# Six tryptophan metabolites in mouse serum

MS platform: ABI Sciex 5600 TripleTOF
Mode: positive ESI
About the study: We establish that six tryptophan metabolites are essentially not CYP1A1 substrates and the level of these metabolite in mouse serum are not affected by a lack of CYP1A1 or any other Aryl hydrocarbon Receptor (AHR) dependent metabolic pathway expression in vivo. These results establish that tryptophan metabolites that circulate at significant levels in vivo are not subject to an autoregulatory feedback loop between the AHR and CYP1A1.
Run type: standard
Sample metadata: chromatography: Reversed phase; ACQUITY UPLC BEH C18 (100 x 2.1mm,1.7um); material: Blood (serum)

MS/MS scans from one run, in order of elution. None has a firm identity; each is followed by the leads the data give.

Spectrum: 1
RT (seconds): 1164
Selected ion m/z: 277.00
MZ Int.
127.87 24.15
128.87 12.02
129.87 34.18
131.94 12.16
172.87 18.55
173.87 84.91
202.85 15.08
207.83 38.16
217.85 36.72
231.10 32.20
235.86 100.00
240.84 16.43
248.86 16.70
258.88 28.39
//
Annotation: Likely inorganic or metal-containing ion. A better scan would help confirm this. (p = 0.78)

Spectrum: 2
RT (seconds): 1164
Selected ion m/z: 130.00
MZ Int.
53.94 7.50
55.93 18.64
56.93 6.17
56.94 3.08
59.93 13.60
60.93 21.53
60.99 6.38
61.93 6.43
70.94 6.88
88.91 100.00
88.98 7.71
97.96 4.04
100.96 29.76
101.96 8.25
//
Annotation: Likely inorganic or metal-containing ion. A better scan would help confirm this. (p = 0.78)

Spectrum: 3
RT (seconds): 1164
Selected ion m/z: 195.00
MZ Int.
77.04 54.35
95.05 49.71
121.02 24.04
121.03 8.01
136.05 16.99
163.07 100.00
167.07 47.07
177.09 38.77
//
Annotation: Likely inorganic or metal-containing ion. A better scan would help confirm this. (p = 0.78)
